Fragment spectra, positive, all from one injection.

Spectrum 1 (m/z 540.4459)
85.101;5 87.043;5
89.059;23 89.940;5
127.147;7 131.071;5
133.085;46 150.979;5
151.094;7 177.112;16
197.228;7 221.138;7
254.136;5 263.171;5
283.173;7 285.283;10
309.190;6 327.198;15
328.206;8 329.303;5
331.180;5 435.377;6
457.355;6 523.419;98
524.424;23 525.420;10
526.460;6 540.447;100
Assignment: Ion C28H62NO8+, likely [M+NH4]+ of C28H58O8; structure open. Likely class: Organooxygen compounds. Confidence 0.88. RT 7.6 min.
Candidates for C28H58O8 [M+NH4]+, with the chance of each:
CCCCCCCCCCCCCCOCCOCCOCCOCCOCCOCCOCCO (46%)
other (54%)
Peak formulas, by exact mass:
540.447 precursor
523.419 C28H59O8+ (loss of NH3)
327.198 C14H31O8+
283.173 C12H27O7+
197.228 C14H29+
131.071 C6H11O3+
127.147 C9H19+
87.043 C4H7O2+
85.101 C6H13+

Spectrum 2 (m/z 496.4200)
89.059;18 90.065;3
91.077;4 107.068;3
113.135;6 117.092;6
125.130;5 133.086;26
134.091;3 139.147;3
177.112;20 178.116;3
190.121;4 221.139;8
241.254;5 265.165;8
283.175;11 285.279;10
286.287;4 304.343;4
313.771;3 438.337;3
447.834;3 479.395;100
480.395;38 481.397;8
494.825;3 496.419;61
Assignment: [M+NH4]+ of C26H54O7; a weak lead is 3,6,9,12,15,18-Hexaoxadotriacontan-1-ol, CCCCCCCCCCCCCCOCCOCCOCCOCCOCCOCCO or something close to it. Confidence 0.64. RT 7.6 min.
Candidates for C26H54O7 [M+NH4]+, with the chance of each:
3,6,9,12,15,18-Hexaoxadotriacontan-1-ol, CCCCCCCCCCCCCCOCCOCCOCCOCCOCCOCCO (64%)
other (36%)
Peak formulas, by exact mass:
496.419 precursor
479.395 C26H55O7+ (loss of NH3)
283.175 C12H27O7+
265.165 C12H25O6+
241.254 C16H33O+
117.092 C6H13O2+
91.077 C4H11O2+

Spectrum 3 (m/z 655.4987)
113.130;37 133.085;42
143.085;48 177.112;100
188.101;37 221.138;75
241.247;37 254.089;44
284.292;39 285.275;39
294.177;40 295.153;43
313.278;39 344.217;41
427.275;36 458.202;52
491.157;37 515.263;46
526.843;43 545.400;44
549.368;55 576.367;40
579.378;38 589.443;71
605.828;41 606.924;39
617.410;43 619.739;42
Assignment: Ion formula probably C34H71O11+. Much of the strong signal is not assigned to this ion. RT 7.5 min.

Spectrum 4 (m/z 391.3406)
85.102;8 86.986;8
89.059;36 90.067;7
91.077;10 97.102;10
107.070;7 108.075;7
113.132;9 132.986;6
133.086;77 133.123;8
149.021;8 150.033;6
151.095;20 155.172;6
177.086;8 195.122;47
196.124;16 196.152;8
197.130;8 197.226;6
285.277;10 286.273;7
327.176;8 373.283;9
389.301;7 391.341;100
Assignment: Ion C22H47O5+, likely [M+H]+ of C22H46O5; structure open. Confidence 0.79. RT 7.6 min.
Candidates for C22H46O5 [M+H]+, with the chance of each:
2-[2-[2-(2-tetradecoxyethoxy)ethoxy]ethoxy]ethanol, CCCCCCCCCCCCCCOCCOCCOCCOCCO (32%)
2-[2-[2-(2-tetradecan-6-yloxyethoxy)ethoxy]ethoxy]ethanol, CCCCCCCCC(CCCCC)OCCOCCOCCOCCO (7%)
1-[2-[2-[2-(2-hexoxyethoxy)ethoxy]ethoxy]ethoxy]octane, CCCCCCCCOCCOCCOCCOCCOCCCCCC (7%)
1-[2-[2-[2-(2-heptoxyethoxy)ethoxy]ethoxy]ethoxy]heptane, CCCCCCCOCCOCCOCCOCCOCCCCCCC (6%)
2-[2-[2-(2-tetradecan-7-yloxyethoxy)ethoxy]ethoxy]ethanol, CCCCCCCC(CCCCCC)OCCOCCOCCOCCO (5%)
other (43%)
Peak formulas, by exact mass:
391.341 precursor
285.277 C18H37O2+ (loss of C4H10O3)
197.226 C14H29+ (loss of C8H18O5)
195.122 C8H19O5+ (loss of C14H28)
133.123 C7H17O2+
113.132 C8H17+
107.070 C4H11O3+
97.102 C7H13+
85.102 C6H13+

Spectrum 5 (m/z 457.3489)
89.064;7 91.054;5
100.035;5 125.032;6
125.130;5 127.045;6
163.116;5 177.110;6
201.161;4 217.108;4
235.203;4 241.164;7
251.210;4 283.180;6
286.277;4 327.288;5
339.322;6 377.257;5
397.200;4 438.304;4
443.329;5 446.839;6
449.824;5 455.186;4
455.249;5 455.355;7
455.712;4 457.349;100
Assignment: Ion formula probably C24H50NaO6+. Another ion of the same compound would help confirm this. RT 7.5 min.

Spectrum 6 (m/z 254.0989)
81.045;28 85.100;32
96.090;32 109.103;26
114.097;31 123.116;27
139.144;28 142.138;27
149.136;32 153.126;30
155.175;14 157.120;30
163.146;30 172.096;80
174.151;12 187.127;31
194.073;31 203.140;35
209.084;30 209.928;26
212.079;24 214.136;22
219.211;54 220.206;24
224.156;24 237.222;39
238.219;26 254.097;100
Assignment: Ion formula probably C10H17NNaO5+. A better scan would help confirm this. Much of the strong signal is not assigned to this ion. RT 7.5 min.

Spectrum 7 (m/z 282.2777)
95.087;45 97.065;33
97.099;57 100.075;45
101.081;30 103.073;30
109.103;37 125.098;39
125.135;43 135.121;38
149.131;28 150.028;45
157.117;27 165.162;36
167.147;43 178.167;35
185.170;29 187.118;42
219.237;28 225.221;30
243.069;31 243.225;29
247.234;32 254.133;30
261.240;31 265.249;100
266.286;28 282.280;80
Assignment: Composition C18H36NO+; not identified further. A better scan would help confirm this. Much of the strong signal is not assigned to this ion. RT 7.5 min.

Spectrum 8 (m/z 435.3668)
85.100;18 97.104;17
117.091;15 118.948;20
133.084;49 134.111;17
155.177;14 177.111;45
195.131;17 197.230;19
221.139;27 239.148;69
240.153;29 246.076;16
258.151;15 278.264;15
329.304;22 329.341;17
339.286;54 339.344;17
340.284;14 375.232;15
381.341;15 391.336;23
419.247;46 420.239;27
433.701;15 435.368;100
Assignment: Ion formula probably C24H51O6+. Much of the strong signal is not assigned to this ion. RT 7.6 min.

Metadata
Species: Homo sapiens
Mass spectrometer: maXis
Sample metadata: treatment: personal products before study; clinical group: healthy; material: skin swab, Face; time: week 0; method: C18 positive ESI, maXis Q-TOF
Dataset: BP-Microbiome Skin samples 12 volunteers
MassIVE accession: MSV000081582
